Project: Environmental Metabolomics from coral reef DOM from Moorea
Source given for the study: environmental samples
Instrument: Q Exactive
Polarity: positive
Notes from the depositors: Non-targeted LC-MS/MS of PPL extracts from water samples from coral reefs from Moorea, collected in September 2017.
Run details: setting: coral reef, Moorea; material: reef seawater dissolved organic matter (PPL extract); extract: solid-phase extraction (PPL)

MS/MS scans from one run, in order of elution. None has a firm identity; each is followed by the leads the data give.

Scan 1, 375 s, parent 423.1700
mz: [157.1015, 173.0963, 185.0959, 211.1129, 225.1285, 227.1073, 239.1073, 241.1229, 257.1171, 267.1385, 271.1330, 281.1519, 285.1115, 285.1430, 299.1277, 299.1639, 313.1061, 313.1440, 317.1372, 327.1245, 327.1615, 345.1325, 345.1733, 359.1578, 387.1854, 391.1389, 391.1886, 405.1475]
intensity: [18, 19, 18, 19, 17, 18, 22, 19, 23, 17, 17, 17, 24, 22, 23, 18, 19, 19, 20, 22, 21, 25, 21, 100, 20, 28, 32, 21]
Low-mass fragments fit 157.1015 C12H13+.

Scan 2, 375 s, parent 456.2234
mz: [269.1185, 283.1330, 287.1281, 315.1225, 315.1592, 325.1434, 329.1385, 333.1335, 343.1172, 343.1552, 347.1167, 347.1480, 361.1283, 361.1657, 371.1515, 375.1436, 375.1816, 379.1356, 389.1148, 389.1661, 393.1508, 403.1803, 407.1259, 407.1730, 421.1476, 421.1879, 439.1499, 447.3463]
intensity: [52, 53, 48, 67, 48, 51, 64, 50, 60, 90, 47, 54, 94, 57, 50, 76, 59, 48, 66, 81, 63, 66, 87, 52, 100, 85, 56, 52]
Ion formula C22H34NO9+; adduct and structure open.

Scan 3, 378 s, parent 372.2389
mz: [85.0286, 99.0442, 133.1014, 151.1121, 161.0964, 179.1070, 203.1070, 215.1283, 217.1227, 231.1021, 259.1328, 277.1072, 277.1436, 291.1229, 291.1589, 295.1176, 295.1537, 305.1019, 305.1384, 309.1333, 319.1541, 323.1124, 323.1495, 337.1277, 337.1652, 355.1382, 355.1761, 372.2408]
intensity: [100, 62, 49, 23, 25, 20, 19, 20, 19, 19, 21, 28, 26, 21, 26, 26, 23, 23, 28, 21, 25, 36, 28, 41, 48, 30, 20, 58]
Low-mass fragments fit 151.1121 C10H15O+, 133.1014 C10H13+, 99.0442 C5H7O2+, 85.0286 C4H5O2+. Ranked ion formulas (unconfirmed): C19H34NO6+ (score 0.13, explains 47%).

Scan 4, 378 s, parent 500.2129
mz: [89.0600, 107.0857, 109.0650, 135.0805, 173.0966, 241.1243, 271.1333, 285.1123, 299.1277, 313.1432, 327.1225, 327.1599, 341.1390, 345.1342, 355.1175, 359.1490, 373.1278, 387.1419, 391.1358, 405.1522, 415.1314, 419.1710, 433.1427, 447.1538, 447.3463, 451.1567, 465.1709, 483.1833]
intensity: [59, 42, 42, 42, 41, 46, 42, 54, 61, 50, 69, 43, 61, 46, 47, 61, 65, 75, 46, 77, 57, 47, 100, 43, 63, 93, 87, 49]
Ion formula C23H34NO11+; adduct and structure open. A better scan would help confirm this.

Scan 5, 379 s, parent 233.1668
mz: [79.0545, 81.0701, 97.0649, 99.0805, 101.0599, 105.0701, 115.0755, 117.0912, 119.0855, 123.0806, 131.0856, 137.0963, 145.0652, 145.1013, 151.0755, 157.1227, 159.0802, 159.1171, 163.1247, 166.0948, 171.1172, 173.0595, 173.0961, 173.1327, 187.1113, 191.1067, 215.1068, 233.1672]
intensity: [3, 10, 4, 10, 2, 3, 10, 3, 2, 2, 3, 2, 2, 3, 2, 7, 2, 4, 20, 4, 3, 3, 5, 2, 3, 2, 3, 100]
Low-mass fragments fit 173.1327 C13H17+, 171.1172 C13H15+, 159.1171 C12H15+, 145.1013 C11H13+, 137.0963 C9H13O+, 131.0856 C10H11+, 123.0806 C8H11O+, 119.0855 C9H11+, 105.0701 C8H9+, 99.0805 C6H11O+, 97.0649 C6H9O+, 81.0701 C6H9+, 79.0545 C6H7+.

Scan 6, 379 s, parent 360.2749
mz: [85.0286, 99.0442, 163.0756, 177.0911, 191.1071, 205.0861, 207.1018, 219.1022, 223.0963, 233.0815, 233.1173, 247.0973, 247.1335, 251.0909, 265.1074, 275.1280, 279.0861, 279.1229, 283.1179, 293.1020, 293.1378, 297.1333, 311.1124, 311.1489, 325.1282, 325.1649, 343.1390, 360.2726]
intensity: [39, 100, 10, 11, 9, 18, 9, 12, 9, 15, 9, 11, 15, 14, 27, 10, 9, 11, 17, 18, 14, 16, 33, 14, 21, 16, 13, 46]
Best ion formula, uncertain: C19H38NO5+. A better scan would help confirm this.

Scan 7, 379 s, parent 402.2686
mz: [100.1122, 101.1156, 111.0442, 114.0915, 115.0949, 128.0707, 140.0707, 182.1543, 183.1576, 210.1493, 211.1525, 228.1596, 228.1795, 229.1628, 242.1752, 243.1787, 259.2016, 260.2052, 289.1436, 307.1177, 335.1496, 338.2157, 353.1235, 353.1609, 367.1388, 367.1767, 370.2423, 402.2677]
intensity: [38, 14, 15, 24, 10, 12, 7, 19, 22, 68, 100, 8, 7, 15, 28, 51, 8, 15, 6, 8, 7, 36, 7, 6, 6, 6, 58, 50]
Best ion formula, uncertain: C20H37N2O6+. What was isolated is the M+1 isotope of that ion.

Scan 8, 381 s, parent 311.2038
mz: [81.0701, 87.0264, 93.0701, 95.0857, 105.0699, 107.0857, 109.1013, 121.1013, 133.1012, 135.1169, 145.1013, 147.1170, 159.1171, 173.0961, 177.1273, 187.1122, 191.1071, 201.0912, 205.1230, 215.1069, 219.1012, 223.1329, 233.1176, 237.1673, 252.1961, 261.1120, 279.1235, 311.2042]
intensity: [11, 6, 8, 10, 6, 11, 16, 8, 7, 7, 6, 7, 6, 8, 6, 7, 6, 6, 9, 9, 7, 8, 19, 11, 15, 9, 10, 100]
Low-mass fragments fit 147.1170 C11H15+, 135.1169 C10H15+, 133.1012 C10H13+, 121.1013 C9H13+, 109.1013 C8H13+, 107.0857 C8H11+, 105.0699 C8H9+, 95.0857 C7H11+, 93.0701 C7H9+, 81.0701 C6H9+.
